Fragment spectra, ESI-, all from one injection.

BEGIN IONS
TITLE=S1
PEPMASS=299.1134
217.0036 100
299.1147 74 C14H19O7- precursor
59.0137 54 C2H3O2-
87.0084 52 C3H3O3-
113.0608 51 C6H9O2-
224.1750 44
END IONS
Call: Best ion formula, uncertain: C14H19O7-. This scan alone may not settle the call. The spectrum may be mixed. RT 792 s. Energy setting: 30.

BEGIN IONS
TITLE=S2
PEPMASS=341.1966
59.0137 100 C2H3O2-
87.0087 66 C3H3O3-
125.9707 62
127.0394 61 C6H7O3-
233.0148 58
187.9316 56
END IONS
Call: Best ion formula, uncertain: C18H29O6-. The spectrum may be mixed. RT 793 s. Energy setting: 30.

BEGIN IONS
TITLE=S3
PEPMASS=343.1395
59.0140 100 C2H3O2-
343.1364 35 C16H23O8- precursor
87.0091 31 C3H3O3-
195.1147 22
192.1687 21
100.9870 20
END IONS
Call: Best ion formula, uncertain: C16H23O8-. The spectrum may be mixed. RT 792 s. Energy setting: 30.

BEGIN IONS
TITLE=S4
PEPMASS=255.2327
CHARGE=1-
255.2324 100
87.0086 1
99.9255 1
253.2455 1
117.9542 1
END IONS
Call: Best ion formula, uncertain: C16H31O2-. This scan alone may not settle the call. RT 792 s. Energy setting: 30.

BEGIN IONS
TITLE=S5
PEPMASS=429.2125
59.0137 100 C2H3O2-
143.0719 25 C7H11O3-
168.8153 25
58.9244 19
END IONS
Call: Composition C21H33O9-; not identified further. This scan alone may not settle the call. The spectrum may be mixed. RT 791 s. Energy setting: 30.

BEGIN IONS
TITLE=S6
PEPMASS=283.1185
283.1169 100 C14H19O6- precursor
59.0139 82 C2H3O2-
83.0501 73 C5H7O-
57.0343 56 C3H5O-
END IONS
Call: Composition C14H19O6-; not identified further. This scan alone may not settle the call. The spectrum may be mixed. RT 791 s. Energy setting: 30.

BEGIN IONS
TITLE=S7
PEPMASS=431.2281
59.0138 100 C2H3O2-
87.0086 39 C3H3O3-
161.1890 27
143.0728 26
128.8292 25
END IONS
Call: Best ion formula, uncertain: C21H35O9-. RT 794 s. Energy setting: 30.

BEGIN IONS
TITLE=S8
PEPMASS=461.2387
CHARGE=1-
59.0138 100 C2H3O2-
113.0606 33 C6H9O2-
57.0345 25 C3H5O-
172.0972 18
129.0115 16
END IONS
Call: Best ion formula, uncertain: C22H37O10-. RT 791 s. Energy setting: 30.

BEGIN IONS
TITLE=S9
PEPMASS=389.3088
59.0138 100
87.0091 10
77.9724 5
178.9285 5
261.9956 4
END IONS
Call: Candidate ion formulas, none certain: C22H45O3S- 0.52. If right, neutral C22H46O3S, [M-H]-. Assuming C22H45O3S-: fragments: 87.0091 C3H3O3-, 59.0138 C2H3O2-. The spectrum may be mixed. RT 792 s. Energy setting: 30.

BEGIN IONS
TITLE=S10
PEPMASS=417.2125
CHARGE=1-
59.0138 100 C2H3O2-
58.9523 13
113.0604 12 C6H9O2-
168.1373 11
110.0901 11
370.8703 11
286.2431 10
97.0297 10 C5H5O2-
END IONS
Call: Best ion formula, uncertain: C20H33O9-. RT 794 s. Energy setting: 30.

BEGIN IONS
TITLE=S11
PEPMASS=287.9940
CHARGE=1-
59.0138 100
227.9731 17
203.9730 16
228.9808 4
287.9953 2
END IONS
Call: Candidate ion formulas, none certain: C8H8N3O5P2- 0.67. If right, neutral C8H9N3O5P2, [M-H]-. Assuming C8H8N3O5P2-: main product ions: 227.9731 C6H4N3O3P2-, 203.9730 C4H4N3O3P2-, 59.0138 C2H3O2-. Precursor loses C2H4O2 to 227.9731. RT 794 s. Energy setting: 30.

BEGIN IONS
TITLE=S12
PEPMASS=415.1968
59.0137 100 C2H3O2-
87.0086 34 C3H3O3-
99.0449 28 C5H7O2-
143.0719 18 C7H11O3-
82.0525 17
335.1462 17
END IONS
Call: Best ion formula, uncertain: C20H31O9-. The spectrum may be mixed. RT 791 s. Energy setting: 30.

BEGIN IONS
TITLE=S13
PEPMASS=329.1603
59.0137 100 C2H3O2-
329.1601 60 C16H25O7- precursor
87.0088 47 C3H3O3-
143.0718 27 C7H11O3-
57.0347 18 C3H5O-
67.9981 18
303.3006 17
END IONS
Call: Best ion formula, uncertain: C16H25O7-. This scan alone may not settle the call. RT 792 s. Energy setting: 30.

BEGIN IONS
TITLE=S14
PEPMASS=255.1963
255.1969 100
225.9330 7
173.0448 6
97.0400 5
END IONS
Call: Composition C15H27O3-; not identified further. This scan alone may not settle the call. The spectrum may be mixed. RT 794 s. Energy setting: 30.

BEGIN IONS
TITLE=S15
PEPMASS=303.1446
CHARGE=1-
59.0139 100 C2H3O2-
87.0086 50 C3H3O3-
57.0345 30 C3H5O-
106.1289 29
95.0503 27 C6H7O-
62.8929 25
143.0727 25
67.0833 21
END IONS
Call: Best ion formula, uncertain: C14H23O7-. The spectrum may be mixed. RT 791 s. Energy setting: 30.

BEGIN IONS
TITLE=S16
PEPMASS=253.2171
253.2177 100 C16H29O2- precursor
209.1549 66 C13H21O2-
171.1038 15
75.0678 11
151.0765 11
156.0149 9
END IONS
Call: Best ion formula, uncertain: C16H29O2-. Possibly formed in the source. The spectrum may be mixed. RT 791 s. Energy setting: 30.

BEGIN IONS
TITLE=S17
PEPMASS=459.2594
59.0138 100 C2H3O2-
454.9417 20
113.0594 20
69.9110 18
END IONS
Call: Composition C23H39O9-; not identified further. This scan alone may not settle the call. RT 794 s. Energy setting: 30.

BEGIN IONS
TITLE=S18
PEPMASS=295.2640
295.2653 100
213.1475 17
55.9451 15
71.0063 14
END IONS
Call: Composition C19H35O2-; not identified further. This scan alone may not settle the call. The spectrum may be mixed. RT 794 s. Energy setting: 30.

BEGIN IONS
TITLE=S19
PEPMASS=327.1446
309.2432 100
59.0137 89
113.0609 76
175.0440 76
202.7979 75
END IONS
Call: Best ion formula, uncertain: C16H23O7-. This scan alone may not settle the call. The spectrum may be mixed. RT 794 s. Energy setting: 30.

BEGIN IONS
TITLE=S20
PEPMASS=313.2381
59.0139 100 C2H3O2-
313.2390 80 C18H33O4- precursor
91.0228 42
290.8326 22
205.0794 22
143.0706 21 C7H11O3-
117.8806 21
57.0347 17 C3H5O-
END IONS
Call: Best ion formula, uncertain: C18H33O4-. The spectrum may be mixed. RT 794 s. Energy setting: 30.

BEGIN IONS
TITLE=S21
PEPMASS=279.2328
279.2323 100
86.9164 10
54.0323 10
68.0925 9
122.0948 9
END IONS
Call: Best ion formula, uncertain: C18H31O2-. This scan alone may not settle the call. RT 792 s. Energy setting: 30.

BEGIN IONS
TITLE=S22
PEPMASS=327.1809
59.0137 100 C2H3O2-
196.0505 46
END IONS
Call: Best ion formula, uncertain: C17H27O6-. This scan alone may not settle the call. The spectrum may be mixed. RT 792 s. Energy setting: 30.

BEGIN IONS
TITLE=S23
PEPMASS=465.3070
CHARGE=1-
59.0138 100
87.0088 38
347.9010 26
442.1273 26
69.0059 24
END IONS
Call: Candidate ion formulas, none certain: C23H45O9- 0.18. The spectrum may be mixed. RT 790 s. Energy setting: 30.

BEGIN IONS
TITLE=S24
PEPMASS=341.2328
341.2328 100 C19H33O5- precursor
59.0138 60 C2H3O2-
87.0090 36 C3H3O3-
227.0448 34
170.0443 31
213.0815 29
END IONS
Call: Best ion formula, uncertain: C19H33O5-. The spectrum may be mixed. RT 791 s. Energy setting: 30.

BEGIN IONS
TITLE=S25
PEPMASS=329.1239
59.0138 100 C2H3O2-
143.0715 32 C7H11O3-
63.0896 16
171.0687 14
56.9176 13
END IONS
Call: Best ion formula, uncertain: C15H21O8-. The spectrum may be mixed. RT 790 s. Energy setting: 30.

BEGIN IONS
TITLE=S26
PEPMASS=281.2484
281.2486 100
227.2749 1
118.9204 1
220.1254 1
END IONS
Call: Best ion formula, uncertain: C18H33O2-. Possibly formed in the source. RT 791 s. Energy setting: 30.

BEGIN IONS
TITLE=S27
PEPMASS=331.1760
59.0138 100 C2H3O2-
271.1193 14 C13H19O6-
331.1773 12 C16H27O7- precursor
143.0710 9 C7H11O3-
99.0452 9 C5H7O2-
87.0090 8 C3H3O3-
END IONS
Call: Composition C16H27O7-; not identified further. This scan alone may not settle the call. The spectrum may be mixed. RT 794 s. Energy setting: 30.

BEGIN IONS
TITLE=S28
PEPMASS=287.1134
59.0138 100 C2H3O2-
227.9744 14
203.9741 8
287.1149 7 C13H19O7- precursor
99.0454 5 C5H7O2-
57.0346 5 C3H5O-
185.9607 4
END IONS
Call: Best ion formula, uncertain: C13H19O7-. The spectrum may be mixed. RT 794 s. Energy setting: 30.

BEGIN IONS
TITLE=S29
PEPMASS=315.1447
59.0138 100 C2H3O2-
87.0089 30 C3H3O3-
315.1440 26 C15H23O7- precursor
109.8843 18
165.8098 18
END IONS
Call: Best ion formula, uncertain: C15H23O7-. RT 794 s. Energy setting: 30.

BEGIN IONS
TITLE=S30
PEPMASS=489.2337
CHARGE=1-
59.0139 100 C2H3O2-
254.0896 34
55.0742 31
461.9264 29
END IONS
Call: Best ion formula, uncertain: C23H37O11-. This scan alone may not settle the call. The spectrum may be mixed. RT 790 s. Energy setting: 30.

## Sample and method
Sample origin: Caenorhabditis elegans
Acquired on: Thermo Orbitrap ID-X Tribrid
Sample metadata: genotype: osm-8(dr170) mutant; medium: NGM plates with OP50, 51 mM NaCl; method: negative mode lipidomics, C18; time: day 1 adult; material: whole worms (day 1 adults); chromatography: Reversed phase; Thermo Accucore Vanquish C18+ UHPLC (100 x 2.1mm, 1.5um)
Title: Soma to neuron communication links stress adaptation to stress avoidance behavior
